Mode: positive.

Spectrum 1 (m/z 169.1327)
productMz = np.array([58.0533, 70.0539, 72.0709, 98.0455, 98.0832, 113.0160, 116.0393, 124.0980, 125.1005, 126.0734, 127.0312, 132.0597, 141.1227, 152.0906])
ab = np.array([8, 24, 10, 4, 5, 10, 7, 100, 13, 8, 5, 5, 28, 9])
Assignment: The ion is C9H17N2O+. This scan alone may not settle the call. Confidence 0.97. RT 61 s.
Possible structures for C9H16N2O [M+H]+ (probability): CC1(C)CNC(=O)C2CCCN21: 0.07; CC1(C)CN2CCCC2C(=O)N1 (in silico): 0.07; CC(C)C1NC(=O)C2CCCN21 (in silico): 0.03; not listed: 0.83

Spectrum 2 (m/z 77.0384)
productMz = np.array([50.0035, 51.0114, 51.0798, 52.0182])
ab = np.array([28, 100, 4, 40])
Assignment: Tentative composition C6H5+. May be an in-source fragment. Some main peaks are unassigned, so the spectrum may be mixed. RT 66 s.

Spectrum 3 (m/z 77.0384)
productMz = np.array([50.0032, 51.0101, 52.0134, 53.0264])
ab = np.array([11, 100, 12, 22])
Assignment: Tentative composition C6H5+. This scan alone may not settle the call. RT 47 s.

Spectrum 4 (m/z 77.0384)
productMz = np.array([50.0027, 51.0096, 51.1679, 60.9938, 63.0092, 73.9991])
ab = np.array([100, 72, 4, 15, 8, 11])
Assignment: Tentative composition C6H5+. May be an in-source fragment. Some main peaks are unassigned, so the spectrum may be mixed. RT 66 s.

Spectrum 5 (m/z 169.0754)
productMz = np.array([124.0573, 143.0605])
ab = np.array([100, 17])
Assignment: The ion is C11H9N2+. This scan alone may not settle the call. RT 66 s.

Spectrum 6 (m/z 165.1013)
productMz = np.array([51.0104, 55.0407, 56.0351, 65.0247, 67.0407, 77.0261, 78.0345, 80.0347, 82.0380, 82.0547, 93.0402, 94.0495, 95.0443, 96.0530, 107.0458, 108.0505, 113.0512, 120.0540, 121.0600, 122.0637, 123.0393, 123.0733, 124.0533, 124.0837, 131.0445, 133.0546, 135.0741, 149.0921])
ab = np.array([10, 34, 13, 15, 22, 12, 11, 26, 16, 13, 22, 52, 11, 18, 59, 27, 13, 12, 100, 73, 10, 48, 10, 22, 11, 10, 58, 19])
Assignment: Tentative composition C9H13N2O+. Another ion of the same compound would help confirm this. Some main peaks are unassigned, so the spectrum may be mixed. RT 54 s.

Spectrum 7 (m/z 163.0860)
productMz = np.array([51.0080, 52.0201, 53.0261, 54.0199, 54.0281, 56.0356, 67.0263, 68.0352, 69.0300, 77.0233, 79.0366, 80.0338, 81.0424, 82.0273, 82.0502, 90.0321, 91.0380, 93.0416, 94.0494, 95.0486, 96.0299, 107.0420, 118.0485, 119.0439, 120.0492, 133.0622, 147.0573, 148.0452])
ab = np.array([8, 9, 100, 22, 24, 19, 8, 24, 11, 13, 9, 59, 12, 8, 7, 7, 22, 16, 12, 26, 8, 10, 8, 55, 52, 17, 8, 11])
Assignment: Tentative composition C9H11N2O+. The call may need more than this one scan. Some main peaks are unassigned, so the spectrum may be mixed. RT 47 s.

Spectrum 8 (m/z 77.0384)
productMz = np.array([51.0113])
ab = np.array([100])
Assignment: Tentative composition C6H5+. May be an in-source fragment. Some main peaks are unassigned, so the spectrum may be mixed. RT 66 s.

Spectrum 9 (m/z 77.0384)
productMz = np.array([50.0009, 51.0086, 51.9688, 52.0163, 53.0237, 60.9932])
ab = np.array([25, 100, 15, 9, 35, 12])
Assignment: Tentative composition C6H5+. This scan alone may not settle the call. Some main peaks are unassigned, so the spectrum may be mixed. RT 49 s.

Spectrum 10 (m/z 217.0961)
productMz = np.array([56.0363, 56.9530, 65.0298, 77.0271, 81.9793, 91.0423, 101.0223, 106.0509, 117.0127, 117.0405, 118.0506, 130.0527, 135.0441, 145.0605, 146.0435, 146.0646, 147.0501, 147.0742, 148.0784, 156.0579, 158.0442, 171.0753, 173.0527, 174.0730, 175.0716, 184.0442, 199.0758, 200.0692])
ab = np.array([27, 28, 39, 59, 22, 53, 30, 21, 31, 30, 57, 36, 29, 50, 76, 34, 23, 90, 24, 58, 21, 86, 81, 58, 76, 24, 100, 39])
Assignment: Losses from the precursor: NH3 to 200.0692. RT 67 s.

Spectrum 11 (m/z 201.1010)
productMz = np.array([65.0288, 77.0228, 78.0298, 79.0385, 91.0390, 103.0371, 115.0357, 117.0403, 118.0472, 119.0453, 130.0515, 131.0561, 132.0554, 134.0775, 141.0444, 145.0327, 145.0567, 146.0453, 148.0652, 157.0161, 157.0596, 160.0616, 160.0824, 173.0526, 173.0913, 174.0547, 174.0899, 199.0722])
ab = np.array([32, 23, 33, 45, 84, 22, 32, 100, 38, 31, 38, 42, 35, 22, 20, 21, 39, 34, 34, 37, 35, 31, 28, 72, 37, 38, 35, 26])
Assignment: Tentative composition C12H13N2O+. Another ion of the same compound would help confirm this. Some main peaks are unassigned, so the spectrum may be mixed. RT 58 s.

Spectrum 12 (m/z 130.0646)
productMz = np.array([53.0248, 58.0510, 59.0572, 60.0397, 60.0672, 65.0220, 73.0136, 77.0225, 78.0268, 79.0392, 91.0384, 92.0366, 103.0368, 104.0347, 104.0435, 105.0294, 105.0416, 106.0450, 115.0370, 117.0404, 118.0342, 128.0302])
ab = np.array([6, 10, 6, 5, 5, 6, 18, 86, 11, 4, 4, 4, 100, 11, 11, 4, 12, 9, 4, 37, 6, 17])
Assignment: The ion is C9H8N+. This scan alone may not settle the call. RT 52 s.

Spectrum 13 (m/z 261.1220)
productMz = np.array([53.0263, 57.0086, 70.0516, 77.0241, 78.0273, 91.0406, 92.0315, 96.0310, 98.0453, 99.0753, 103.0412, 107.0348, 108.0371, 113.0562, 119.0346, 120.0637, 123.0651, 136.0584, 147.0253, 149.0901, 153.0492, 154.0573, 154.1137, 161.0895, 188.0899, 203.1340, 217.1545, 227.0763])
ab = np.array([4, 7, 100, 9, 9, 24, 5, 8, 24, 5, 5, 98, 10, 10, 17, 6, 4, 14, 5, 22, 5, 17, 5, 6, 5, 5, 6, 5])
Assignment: Tentative composition C14H17N2O3+. This scan alone may not settle the call. Confidence 0.72. RT 57 s.
Peak assignments: 77.0241 = C2H5O3+; 120.0637 = C4H10NO3+

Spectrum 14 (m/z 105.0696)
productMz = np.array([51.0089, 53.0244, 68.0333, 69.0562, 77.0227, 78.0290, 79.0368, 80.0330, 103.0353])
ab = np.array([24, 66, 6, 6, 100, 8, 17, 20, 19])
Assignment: Tentative composition C8H9+. This scan alone may not settle the call. Some main peaks are unassigned, so the spectrum may be mixed. RT 50 s.

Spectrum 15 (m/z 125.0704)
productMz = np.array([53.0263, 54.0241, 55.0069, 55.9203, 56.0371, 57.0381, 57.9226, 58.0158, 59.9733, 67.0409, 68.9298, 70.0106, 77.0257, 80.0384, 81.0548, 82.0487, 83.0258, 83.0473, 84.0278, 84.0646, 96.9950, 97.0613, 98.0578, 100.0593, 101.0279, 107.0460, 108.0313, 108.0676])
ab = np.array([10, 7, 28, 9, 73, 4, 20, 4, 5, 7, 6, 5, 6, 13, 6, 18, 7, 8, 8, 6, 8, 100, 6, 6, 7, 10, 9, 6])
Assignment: Ion C6H9N2O+, likely [M+H]+ of C6H8N2O; structure open. RT 39 s.

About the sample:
Organism: Antarctic bacteria
Acquired on: Agilent QTOF
Sample metadata: treatment: sodium nitroprusside (SNP)
Title: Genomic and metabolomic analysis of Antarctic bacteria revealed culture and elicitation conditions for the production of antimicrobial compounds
